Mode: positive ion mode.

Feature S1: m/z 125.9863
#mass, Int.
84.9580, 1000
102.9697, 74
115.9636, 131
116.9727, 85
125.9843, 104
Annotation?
Reads as inorganic or metal-containing ion. RT 14.8 min.

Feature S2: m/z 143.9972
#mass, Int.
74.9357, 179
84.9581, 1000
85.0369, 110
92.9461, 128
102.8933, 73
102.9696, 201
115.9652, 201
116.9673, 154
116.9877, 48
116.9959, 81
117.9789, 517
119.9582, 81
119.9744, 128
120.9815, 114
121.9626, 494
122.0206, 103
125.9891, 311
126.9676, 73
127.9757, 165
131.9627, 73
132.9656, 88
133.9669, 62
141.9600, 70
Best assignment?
Reads as inorganic or metal-containing ion. RT 14.8 min.

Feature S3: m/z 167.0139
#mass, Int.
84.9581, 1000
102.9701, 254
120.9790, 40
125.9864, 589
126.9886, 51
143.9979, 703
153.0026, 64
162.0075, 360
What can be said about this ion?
Reads as inorganic or metal-containing ion. RT 14.8 min.

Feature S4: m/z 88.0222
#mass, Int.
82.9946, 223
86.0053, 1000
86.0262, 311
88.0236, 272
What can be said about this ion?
The ion is C3H6NS+. This scan alone may not settle the call. RT 14.8 min.

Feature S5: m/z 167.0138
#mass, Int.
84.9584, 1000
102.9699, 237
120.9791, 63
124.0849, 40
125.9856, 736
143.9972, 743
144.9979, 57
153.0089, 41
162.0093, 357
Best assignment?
Reads as inorganic or metal-containing ion. RT 14.8 min.

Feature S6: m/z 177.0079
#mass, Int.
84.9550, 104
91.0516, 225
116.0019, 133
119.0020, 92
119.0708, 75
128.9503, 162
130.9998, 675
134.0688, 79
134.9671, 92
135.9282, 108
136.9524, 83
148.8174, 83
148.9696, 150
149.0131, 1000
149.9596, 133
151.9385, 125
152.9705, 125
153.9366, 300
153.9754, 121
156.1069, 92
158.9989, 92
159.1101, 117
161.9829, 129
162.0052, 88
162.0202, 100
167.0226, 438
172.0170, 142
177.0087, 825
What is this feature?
Reads as metal adduct ion. This scan alone may not settle the call. RT 14.8 min.

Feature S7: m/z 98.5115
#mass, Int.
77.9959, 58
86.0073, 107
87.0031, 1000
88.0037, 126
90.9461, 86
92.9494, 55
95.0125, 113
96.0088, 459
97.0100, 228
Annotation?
Unknown. RT 14.8 min.

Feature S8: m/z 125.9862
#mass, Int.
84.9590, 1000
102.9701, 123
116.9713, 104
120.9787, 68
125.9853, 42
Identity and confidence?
Reads as inorganic or metal-containing ion. RT 14.8 min.

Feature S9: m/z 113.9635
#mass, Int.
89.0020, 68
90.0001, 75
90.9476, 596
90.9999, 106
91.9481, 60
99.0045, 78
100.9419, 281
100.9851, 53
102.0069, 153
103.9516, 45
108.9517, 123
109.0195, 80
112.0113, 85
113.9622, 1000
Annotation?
Reads as inorganic or metal-containing ion. RT 14.8 min.

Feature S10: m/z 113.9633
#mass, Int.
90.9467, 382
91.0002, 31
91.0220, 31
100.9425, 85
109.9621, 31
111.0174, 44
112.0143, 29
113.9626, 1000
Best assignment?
Reads as inorganic or metal-containing ion. RT 14.8 min.

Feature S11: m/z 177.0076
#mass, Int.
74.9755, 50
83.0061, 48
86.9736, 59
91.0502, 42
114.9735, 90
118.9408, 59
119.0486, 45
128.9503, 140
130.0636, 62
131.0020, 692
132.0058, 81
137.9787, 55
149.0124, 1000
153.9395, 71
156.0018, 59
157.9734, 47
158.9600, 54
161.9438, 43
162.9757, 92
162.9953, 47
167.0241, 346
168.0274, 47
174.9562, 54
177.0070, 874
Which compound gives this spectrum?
Reads as metal adduct ion. This scan alone may not settle the call. RT 14.8 min.

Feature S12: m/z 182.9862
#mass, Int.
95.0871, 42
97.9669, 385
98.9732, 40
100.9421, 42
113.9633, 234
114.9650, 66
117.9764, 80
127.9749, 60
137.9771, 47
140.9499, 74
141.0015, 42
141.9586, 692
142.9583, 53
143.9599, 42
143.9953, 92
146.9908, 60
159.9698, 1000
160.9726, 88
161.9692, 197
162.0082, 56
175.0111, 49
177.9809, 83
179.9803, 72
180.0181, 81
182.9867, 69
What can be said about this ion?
Reads as inorganic or metal-containing ion. RT 14.8 min.

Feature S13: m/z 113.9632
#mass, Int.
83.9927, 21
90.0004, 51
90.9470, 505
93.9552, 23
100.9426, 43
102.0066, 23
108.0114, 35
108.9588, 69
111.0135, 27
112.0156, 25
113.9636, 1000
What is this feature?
Reads as inorganic or metal-containing ion. RT 14.8 min.

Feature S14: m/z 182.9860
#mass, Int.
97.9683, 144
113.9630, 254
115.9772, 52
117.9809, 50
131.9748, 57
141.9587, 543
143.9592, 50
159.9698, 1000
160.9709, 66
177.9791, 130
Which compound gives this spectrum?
Reads as inorganic or metal-containing ion. RT 14.8 min.

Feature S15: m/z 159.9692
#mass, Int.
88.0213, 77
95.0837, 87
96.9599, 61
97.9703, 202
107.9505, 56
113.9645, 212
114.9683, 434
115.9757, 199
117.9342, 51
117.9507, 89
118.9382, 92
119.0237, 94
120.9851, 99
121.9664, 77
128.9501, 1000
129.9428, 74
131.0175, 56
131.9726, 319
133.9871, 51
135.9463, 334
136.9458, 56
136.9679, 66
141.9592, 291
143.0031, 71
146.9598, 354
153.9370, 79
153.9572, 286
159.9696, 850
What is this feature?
Reads as inorganic or metal-containing ion. RT 14.9 min.

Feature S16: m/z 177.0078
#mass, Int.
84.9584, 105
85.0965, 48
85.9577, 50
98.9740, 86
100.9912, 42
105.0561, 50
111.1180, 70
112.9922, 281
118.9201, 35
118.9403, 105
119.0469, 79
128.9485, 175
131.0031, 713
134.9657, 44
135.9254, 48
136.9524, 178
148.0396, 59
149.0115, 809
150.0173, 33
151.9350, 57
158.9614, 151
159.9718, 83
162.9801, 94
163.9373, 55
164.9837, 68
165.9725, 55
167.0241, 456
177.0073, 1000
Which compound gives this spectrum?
Reads as metal adduct ion. RT 14.9 min.

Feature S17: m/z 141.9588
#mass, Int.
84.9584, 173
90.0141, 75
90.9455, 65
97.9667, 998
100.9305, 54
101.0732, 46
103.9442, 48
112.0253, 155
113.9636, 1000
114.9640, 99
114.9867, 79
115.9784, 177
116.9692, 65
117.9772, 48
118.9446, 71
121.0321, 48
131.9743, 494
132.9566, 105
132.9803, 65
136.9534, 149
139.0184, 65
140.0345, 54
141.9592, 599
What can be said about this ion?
Reads as inorganic or metal-containing ion. RT 14.9 min.

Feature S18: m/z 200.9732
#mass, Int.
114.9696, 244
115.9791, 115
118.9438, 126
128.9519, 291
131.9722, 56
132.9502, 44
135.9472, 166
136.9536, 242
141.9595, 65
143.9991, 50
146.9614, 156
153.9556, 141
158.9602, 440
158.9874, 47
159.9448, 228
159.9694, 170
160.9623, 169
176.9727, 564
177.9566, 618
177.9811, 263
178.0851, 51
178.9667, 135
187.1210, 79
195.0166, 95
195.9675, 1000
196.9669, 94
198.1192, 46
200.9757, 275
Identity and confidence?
Reads as inorganic or metal-containing ion. RT 14.9 min.

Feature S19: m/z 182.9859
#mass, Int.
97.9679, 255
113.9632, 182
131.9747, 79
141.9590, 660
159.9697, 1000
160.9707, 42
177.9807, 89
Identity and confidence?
Reads as inorganic or metal-containing ion. RT 14.9 min.

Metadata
Sample origin: Mus musculus
Instrument: maXis
Material: feces
Strain: C57Bl/6
Antibiotics: none
Time: 11 months
Health: obese no IgA
Method: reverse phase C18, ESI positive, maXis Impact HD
Extract: ethanol-water (9:1)
Treatment: high-fat diet
Genotype: Iga knockout
Project: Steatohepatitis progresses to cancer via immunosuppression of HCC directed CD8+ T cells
